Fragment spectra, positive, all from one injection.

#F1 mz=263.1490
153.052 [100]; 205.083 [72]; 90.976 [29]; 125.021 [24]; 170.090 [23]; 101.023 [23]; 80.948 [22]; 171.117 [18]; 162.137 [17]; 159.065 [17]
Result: Tentative composition C12H23O6+. This ion alone may not settle the call. It comes off at 6.7 min.

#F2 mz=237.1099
237.110 [100] C11H18NaO4+ precursor; 179.068 [29] C8H12NaO3+; 179.107 [19] C11H15O2+; 123.042 [16]; 137.096 [14] C9H13O+; 177.089 [13] C9H14NaO2+; 159.117 [8]; 177.127 [7]; 90.977 [6]; 161.096 [5] C11H13O+
219.138 [4]; 107.085 [4] C8H11+; 125.096 [4] C8H13O+; 123.081 [4]
Result: Likely formula C11H18O4 ([M+Na]+, ion C11H18NaO4+). It comes off at 6.4 min.

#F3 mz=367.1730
367.172 [100] C17H28NaO7+ precursor; 237.110 [34] C11H18NaO4+; 123.042 [23]; 181.084 [11] C8H14NaO3+; 179.068 [10] C8H12NaO3+; 193.083 [9] C9H14NaO3+; 195.100 [7]; 309.166 [7]; 137.057 [6] C6H10NaO2+; 293.137 [6] C14H22NaO5+
309.131 [6] C14H22NaO6+; 251.089 [5] C11H16NaO5+; 223.093 [5]; 209.077 [5]
Result: Likely formula C17H28O7 ([M+Na]+, ion C17H28NaO7+). It comes off at 6.5 min.

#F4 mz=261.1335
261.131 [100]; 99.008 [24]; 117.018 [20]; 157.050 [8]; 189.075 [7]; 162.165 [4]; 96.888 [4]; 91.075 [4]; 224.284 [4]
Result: Low-mass fragments fit 117.018 C4H5O4+, 99.008 C4H3O3+, 91.075 C4H11O2+. It comes off at 6.8 min.

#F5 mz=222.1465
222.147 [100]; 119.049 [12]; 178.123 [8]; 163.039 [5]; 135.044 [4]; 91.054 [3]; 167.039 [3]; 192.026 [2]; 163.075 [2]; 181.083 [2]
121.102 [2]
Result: Tentative composition C11H21NNaO2+. It comes off at 6.3 min.

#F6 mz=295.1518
295.152 [100] C14H24NaO5+ precursor; 237.110 [56] C11H18NaO4+; 123.042 [32]; 90.977 [29]; 195.099 [21] C9H16NaO3+; 179.068 [20] C8H12NaO3+; 158.964 [13]; 177.089 [11] C9H14NaO2+; 235.129 [9]; 221.114 [7] C11H18NaO3+
179.104 [7] C9H16NaO2+; 137.057 [5] C6H10NaO2+; 209.078 [5] C9H14NaO4+; 181.084 [5] C8H14NaO3+
Result: Tentative composition C14H24NaO5+. It comes off at 6.5 min.

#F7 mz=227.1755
100.112 [100] C6H14N+; 90.977 [55]; 227.176 [48] C12H23N2O2+ precursor; 209.165 [30] C12H21N2O+; 123.080 [5]; 158.964 [5]; 83.086 [4] C6H11+; 169.086 [3]; 109.065 [3]; 121.101 [3]
Result: Likely formula C12H22N2O2 ([M+H]+, ion C12H23N2O2+). It comes off at 6.8 min.
Possible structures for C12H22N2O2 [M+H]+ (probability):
- 1,8-diazacyclotetradecane-2,7-dione, O=C1CCCCC(=O)NCCCCCCN1 (0.55)
- none of these (0.45)

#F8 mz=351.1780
351.178 [100] C17H28NaO6+ precursor; 293.136 [39] C14H22NaO5+; 237.110 [30] C11H18NaO4+; 123.042 [25]; 179.068 [11] C8H12NaO3+; 193.084 [9] C9H14NaO3+; 235.094 [8] C11H16NaO4+; 251.125 [6] C12H20NaO4+; 90.977 [5]; 233.115 [4] C12H18NaO3+
195.098 [4]; 121.063 [3] C6H10NaO+; 221.117 [3] C13H17O3+; 266.901 [3]
Result: Likely formula C17H28O6 ([M+Na]+, ion C17H28NaO6+). It comes off at 6.5 min.

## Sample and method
Organism listed for the study: Coral
MS platform: Q Exactive
Dataset: Coral Organelles
